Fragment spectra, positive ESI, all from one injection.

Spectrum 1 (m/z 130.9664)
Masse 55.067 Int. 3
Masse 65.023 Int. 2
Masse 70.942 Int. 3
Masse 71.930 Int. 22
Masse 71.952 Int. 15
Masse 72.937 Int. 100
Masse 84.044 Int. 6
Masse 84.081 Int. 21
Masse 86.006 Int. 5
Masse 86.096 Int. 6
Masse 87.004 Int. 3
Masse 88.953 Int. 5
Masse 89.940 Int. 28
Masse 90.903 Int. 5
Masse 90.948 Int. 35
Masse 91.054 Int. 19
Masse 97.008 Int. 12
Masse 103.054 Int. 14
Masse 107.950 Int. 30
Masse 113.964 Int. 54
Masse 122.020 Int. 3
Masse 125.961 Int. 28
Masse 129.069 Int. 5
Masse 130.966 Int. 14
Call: Reads as inorganic or metal-containing ion. (p = 0.80). Observed at 3.0 min.

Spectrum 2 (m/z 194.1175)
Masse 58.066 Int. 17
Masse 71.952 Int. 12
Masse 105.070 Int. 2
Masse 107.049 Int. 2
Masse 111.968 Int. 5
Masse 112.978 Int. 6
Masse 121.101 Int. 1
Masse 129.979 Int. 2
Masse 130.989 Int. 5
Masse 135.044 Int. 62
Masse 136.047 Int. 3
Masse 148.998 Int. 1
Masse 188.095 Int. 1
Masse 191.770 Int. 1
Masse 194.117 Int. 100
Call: C11H16NO2+; most likely C11H16NO2 as [M]+. No structure assigned. (p = 0.81). Observed at 3.1 min.
Assigned peaks: 58.066 C3H8N+; 107.049 C7H7O+; 135.044 C8H7O2+; 194.117 precursor
Chance of each structure for C11H16NO2 [M]+: (4-carboxyphenyl)methyl-trimethylazanium, C[N+](C)(C)Cc1ccc(C(=O)O)cc1 0.48; (3-carboxyphenyl)methyl-trimethylazanium, C[N+](C)(C)Cc1cccc(C(=O)O)c1 0.03; something else 0.49

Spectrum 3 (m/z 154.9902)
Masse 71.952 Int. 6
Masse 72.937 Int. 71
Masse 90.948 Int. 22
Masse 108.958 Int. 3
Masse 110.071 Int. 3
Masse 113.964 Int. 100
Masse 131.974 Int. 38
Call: Reads as inorganic or metal-containing ion. (p = 0.80). Observed at 3.1 min.

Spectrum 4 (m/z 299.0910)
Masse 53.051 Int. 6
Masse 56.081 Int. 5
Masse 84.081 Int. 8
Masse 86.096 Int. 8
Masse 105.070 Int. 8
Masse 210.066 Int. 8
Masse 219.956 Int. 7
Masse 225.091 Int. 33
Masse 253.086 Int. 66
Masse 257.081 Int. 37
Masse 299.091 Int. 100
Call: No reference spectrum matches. Formula: undetermined. Mass differences fit C2H2O to 257.081, CH2O2 to 253.086, C2H2O3 to 225.091. Fragments with one fitting formula: 105.070 C8H9+, 86.096 C5H12N+, 84.081 C5H10N+. Observed at 3.2 min.

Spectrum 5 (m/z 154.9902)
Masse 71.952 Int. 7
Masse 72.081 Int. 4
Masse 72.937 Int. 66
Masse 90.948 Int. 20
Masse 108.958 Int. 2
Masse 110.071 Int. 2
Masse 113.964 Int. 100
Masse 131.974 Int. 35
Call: Reads as inorganic or metal-containing ion. (p = 0.80). Observed at 3.3 min.

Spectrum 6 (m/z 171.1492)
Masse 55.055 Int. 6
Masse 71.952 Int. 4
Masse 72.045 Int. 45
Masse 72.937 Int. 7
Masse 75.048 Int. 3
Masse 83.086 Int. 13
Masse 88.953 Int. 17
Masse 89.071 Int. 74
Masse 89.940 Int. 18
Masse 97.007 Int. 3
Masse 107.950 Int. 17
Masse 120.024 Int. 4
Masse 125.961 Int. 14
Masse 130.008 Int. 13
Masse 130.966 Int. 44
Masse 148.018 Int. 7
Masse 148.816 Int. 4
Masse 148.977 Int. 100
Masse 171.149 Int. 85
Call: Best ion formula, uncertain: C9H19N2O+. Observed at 3.3 min.

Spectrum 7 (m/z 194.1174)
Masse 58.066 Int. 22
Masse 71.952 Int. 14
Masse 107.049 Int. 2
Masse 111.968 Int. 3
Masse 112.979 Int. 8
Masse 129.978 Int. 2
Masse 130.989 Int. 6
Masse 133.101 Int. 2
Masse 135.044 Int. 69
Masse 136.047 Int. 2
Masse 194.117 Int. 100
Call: C11H16NO2+; most likely C11H16NO2 as [M]+. No structure assigned. (p = 0.81). Observed at 3.5 min.
Assigned peaks: 58.066 C3H8N+; 135.044 C8H7O2+; 194.117 precursor
Chance of each structure for C11H16NO2 [M]+: (4-carboxyphenyl)methyl-trimethylazanium, C[N+](C)(C)Cc1ccc(C(=O)O)cc1 0.48; (3-carboxyphenyl)methyl-trimethylazanium, C[N+](C)(C)Cc1cccc(C(=O)O)c1 0.03; something else 0.49

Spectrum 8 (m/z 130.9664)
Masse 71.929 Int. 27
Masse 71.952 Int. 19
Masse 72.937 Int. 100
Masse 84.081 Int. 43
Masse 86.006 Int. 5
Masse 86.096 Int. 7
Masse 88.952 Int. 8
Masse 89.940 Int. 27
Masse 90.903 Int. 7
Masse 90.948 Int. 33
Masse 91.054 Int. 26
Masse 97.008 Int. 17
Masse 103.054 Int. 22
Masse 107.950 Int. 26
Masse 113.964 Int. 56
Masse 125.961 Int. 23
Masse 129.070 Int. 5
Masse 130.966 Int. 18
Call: Reads as inorganic or metal-containing ion. (p = 0.80). Observed at 3.5 min.

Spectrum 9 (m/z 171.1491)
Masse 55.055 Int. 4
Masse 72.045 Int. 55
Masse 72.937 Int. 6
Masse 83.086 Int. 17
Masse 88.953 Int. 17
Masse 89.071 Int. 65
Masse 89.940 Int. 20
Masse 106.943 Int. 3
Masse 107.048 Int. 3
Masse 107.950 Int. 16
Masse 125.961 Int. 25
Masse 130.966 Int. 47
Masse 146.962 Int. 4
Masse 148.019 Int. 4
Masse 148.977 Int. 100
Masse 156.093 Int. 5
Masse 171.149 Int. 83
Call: Best ion formula, uncertain: C9H19N2O+. Observed at 3.5 min.

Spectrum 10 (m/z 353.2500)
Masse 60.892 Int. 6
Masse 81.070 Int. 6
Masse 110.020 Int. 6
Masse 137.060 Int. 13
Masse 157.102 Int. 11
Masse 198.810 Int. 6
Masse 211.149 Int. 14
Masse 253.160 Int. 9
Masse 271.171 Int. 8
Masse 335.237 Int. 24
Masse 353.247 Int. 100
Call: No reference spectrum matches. Formula: undetermined. Fragments with one fitting formula: 137.060 C8H9O2+, 81.070 C6H9+. Observed at 3.5 min.

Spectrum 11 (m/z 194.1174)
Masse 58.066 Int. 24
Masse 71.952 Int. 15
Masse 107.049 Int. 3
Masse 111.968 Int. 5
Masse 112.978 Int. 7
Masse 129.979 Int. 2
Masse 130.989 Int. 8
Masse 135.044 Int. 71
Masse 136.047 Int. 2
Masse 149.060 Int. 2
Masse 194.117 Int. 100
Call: C11H16NO2+; most likely C11H16NO2 as [M]+. No structure assigned. (p = 0.81). Observed at 3.6 min.
Assigned peaks: 58.066 C3H8N+; 107.049 C7H7O+; 135.044 C8H7O2+; 194.117 precursor
Chance of each structure for C11H16NO2 [M]+: (4-carboxyphenyl)methyl-trimethylazanium, C[N+](C)(C)Cc1ccc(C(=O)O)cc1 0.48; (3-carboxyphenyl)methyl-trimethylazanium, C[N+](C)(C)Cc1cccc(C(=O)O)c1 0.03; something else 0.49

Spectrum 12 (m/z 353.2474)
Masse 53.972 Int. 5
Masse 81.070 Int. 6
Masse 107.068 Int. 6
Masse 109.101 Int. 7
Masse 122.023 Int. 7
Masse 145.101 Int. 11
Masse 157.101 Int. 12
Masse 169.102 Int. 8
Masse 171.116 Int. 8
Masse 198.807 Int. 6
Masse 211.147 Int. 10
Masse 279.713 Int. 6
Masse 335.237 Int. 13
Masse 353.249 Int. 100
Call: Best ion formula, uncertain: C24H33O2+. (p = 0.82). Observed at 3.7 min.
Assigned peaks: 81.070 C6H9+; 109.101 C8H13+; 145.101 C11H13+; 157.101 C12H13+; 171.116 C13H15+; 335.237 C24H31O+; 353.249 precursor
Chance of each structure: CCC1CC2=CC(=O)CCC2C2CCC3(C)C(C4CC4C34C=CCO4)C12 as [M+H]+ 0.09; CC=C(C)C1C(C=CC=C(C)C(=O)CC)C2CC3OC3(C)CC2C2OC21C as [M+H-H2O]+ 0.07; CCC12CCC3C4CCC(=O)C=C4CC(C)C3C1C1CC1C21C=CCO1 as [M+H]+ 0.05; C=CC1CC2=CC(=O)CCC2C2CCC3(C)C(C4CC4C34CCCO4)C12 as [M+H]+ 0.05; something else 0.74

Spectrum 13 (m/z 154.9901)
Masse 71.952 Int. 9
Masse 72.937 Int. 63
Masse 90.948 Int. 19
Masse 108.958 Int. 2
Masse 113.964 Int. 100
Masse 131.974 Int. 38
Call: Reads as inorganic or metal-containing ion. (p = 0.80). Observed at 3.7 min.

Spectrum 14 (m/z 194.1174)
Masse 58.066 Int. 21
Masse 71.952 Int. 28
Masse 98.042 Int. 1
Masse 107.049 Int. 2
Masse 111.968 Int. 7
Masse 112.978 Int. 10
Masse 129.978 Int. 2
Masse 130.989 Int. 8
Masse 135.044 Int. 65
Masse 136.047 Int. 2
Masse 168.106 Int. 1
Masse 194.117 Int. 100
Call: C11H16NO2+; most likely C11H16NO2 as [M]+. No structure assigned. (p = 0.81). Observed at 3.8 min.
Assigned peaks: 58.066 C3H8N+; 135.044 C8H7O2+; 194.117 precursor
Chance of each structure for C11H16NO2 [M]+: (4-carboxyphenyl)methyl-trimethylazanium, C[N+](C)(C)Cc1ccc(C(=O)O)cc1 0.48; (3-carboxyphenyl)methyl-trimethylazanium, C[N+](C)(C)Cc1cccc(C(=O)O)c1 0.03; something else 0.49

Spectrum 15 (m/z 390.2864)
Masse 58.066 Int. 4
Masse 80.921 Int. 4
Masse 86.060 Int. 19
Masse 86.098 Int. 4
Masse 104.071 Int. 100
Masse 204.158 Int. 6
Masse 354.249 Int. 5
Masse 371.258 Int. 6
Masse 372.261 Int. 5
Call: Best ion formula, uncertain: C20H40NO6+. This scan alone may not settle the call. (p = 0.66). Observed at 3.9 min.
Assigned peaks: 58.066 C3H8N+; 86.060 C4H8NO+; 104.071 C4H10NO2+; 204.158 C10H22NO3+

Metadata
Sample origin: Rattus norvegicus
MS platform: Q Exactive
Setting: site MI
Extract: 50% MeOH
Method: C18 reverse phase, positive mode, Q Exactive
Material: cecum
Data set: CMI - SEED - Cecum Metabolomics
